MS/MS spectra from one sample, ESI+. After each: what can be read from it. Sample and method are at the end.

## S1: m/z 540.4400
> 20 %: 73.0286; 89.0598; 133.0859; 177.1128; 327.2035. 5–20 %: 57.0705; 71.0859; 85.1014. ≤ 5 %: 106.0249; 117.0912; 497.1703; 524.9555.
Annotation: Small ions: 133.0859 C6H13O3+, 89.0598 C4H9O2+, 85.1014 C6H13+, 73.0286 C3H5O2+, 71.0859 C5H11+, 57.0705 C4H9+. Commonly read as 133.0859 (polyethylene glycol unit), 89.0598 (polyethylene glycol unit), though other structures fit. Formula: undetermined. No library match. Eluted at 15.2 min.

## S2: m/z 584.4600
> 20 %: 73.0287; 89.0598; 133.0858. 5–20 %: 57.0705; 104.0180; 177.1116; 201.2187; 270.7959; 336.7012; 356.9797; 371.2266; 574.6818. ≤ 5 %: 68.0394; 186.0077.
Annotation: Small ions: 133.0858 C6H13O3+, 89.0598 C4H9O2+, 73.0287 C3H5O2+, 57.0705 C4H9+. Commonly read as 133.0858 (polyethylene glycol unit), 89.0598 (polyethylene glycol unit), though other structures fit. Formula: undetermined. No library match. Eluted at 15.1 min.

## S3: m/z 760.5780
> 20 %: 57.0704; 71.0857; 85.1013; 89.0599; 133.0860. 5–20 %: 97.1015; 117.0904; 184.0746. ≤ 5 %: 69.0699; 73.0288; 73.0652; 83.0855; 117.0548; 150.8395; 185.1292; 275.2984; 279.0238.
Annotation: [M+NH4]+ of C38H78O13; a weak lead is CCCCCCCCCCCCCCOCCOCCOCCOCCOCCOCCOCCOCCOCCOCCOCCOCCO or something close to it. Class: Organooxygen compounds. Eluted at 15.2 min.
Ranked candidates for C38H78O13 [M+NH4]+: CCCCCCCCCCCCCCOCCOCCOCCOCCOCCOCCOCCOCCOCCOCCOCCOCCO (51%) | not listed (49%)

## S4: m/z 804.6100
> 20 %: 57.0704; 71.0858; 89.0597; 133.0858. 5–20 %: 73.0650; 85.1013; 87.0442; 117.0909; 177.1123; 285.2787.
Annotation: Small ions: 133.0858 C6H13O3+, 89.0597 C4H9O2+, 87.0442 C4H7O2+, 85.1013 C6H13+, 73.0650 C4H9O+, 71.0858 C5H11+, 57.0704 C4H9+. Commonly read as 133.0858 (polyethylene glycol unit), 89.0597 (polyethylene glycol unit), though other structures fit. Formula: undetermined. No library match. Eluted at 15.1 min.

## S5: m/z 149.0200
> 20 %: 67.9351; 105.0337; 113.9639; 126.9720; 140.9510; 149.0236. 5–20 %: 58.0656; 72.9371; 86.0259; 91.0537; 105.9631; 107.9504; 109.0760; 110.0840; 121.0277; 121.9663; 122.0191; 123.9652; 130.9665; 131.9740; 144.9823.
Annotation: Reads as inorganic or metal-containing ion. Eluted at 15.1 min.

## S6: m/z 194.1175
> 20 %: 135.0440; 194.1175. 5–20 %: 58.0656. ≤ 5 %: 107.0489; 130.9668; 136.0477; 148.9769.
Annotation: Precursor loses C3H9N to 135.0440. Tentatively (4-carboxyphenyl)methyl-trimethylazanium, C[N+](C)(C)Cc1ccc(C(=O)O)cc1 (C11H16NO2, [M]+). Eluted at 15.1 min.
Ranked candidates for C11H16NO2 [M]+: (4-carboxyphenyl)methyl-trimethylazanium, C[N+](C)(C)Cc1ccc(C(=O)O)cc1 (58%) | (3-carboxyphenyl)methyl-trimethylazanium, C[N+](C)(C)Cc1cccc(C(=O)O)c1 (6%) | not listed (36%)

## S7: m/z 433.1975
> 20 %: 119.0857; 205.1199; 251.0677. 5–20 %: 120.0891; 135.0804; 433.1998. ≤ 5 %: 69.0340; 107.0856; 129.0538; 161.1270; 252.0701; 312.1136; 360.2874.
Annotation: Tentative composition C25H30NaO5+. Another ion of the same compound would help confirm this. Eluted at 15.2 min.

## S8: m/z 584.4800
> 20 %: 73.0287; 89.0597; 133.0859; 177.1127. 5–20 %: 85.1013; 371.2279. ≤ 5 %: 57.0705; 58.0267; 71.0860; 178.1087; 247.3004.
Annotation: Small ions: 133.0859 C6H13O3+, 89.0597 C4H9O2+, 85.1013 C6H13+, 73.0287 C3H5O2+. Commonly read as 133.0859 (polyethylene glycol unit), 89.0597 (polyethylene glycol unit), though other structures fit. Formula: undetermined. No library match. Eluted at 15.1 min.

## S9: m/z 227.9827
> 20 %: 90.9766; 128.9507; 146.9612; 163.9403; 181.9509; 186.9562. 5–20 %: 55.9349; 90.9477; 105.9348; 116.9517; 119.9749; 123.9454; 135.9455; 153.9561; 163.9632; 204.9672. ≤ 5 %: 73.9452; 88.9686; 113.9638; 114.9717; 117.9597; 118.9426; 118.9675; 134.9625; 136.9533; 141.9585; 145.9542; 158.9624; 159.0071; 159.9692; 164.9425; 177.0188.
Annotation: Reads as inorganic or metal-containing ion. Eluted at 15.2 min.

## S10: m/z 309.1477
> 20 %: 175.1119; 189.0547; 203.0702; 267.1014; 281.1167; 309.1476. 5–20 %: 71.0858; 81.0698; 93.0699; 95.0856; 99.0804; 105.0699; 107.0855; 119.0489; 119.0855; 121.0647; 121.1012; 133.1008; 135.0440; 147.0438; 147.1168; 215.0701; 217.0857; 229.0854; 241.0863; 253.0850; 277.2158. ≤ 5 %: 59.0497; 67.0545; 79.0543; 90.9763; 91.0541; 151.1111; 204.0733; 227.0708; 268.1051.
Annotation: Precursor loses C2H4 to 281.1167, C3H6 to 267.1014, C4H8 to 253.0850, C5H8 to 241.0863. Small ions: 147.1168 C11H15+, 133.1008 C10H13+, 121.1012 C9H13+, 107.0855 C8H11+, 105.0699 C8H9+, 95.0856 C7H11+, 93.0699 C7H9+, 71.0858 C5H11+. Candidate ion formulas, none certain: C20H21O3+ 0.65. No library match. Eluted at 15.2 min.

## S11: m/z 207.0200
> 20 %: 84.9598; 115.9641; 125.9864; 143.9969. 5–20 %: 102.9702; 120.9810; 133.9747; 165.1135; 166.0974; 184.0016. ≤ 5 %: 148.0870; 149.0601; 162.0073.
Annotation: Reads as inorganic or metal-containing ion. Eluted at 15.2 min.

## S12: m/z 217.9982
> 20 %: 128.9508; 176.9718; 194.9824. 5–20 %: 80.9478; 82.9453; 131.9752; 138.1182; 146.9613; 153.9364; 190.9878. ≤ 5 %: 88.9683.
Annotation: Reads as inorganic or metal-containing ion. Eluted at 15.1 min.

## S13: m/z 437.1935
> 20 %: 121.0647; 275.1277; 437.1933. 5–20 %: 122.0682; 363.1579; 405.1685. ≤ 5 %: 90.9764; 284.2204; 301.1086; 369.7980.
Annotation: Precursor loses CH4O to 405.1685. Tentative composition C24H30NaO6+. A better scan would help confirm this. Eluted at 15.2 min.

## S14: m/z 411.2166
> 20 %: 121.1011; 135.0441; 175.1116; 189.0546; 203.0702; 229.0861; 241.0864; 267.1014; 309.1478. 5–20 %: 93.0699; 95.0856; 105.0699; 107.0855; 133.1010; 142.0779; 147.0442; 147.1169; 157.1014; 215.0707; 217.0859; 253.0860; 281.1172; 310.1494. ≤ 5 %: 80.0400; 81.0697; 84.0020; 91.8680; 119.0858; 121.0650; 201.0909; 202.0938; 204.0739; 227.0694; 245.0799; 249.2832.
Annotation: Ion C25H31O5+, likely [M+H]+ of C25H30O5; structure open. Eluted at 15.1 min.
Ranked candidates for C25H30O5 [M+H]+: Cc1cccc2oc(=O)c3c(c12)OC1(C(=O)CC(C)C)OC3C2C(C)CCC2C1C (13%) | CC1=C(C(=O)CC(C)C)OC(c2c(O)c3c(C)cccc3oc2=O)C2C(C)CCC12 (4%) | not listed (83%)

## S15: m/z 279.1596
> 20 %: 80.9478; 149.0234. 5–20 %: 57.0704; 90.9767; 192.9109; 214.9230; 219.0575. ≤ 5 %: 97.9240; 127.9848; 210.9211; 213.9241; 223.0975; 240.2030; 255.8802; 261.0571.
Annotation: Small ions: 57.0704 C4H9+. Candidate ion formulas, none certain: C16H23O4+ 0.30. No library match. Eluted at 15.1 min.

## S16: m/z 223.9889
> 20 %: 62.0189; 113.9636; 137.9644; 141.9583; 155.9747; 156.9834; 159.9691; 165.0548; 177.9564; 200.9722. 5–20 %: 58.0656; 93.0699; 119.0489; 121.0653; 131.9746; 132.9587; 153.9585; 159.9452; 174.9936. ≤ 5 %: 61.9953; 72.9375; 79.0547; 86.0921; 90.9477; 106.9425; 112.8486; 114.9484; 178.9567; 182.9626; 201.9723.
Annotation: Reads as inorganic or metal-containing ion. Eluted at 15.1 min.

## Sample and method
Mass spectrometer: Q-Exactive plus
Preparation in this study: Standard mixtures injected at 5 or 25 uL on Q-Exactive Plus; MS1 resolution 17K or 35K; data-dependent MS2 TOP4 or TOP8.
This injection: material: NIH standard mixture; method: MS1 resolution 17K, TOP8; run type: standard; dose: concentration level 1
Project: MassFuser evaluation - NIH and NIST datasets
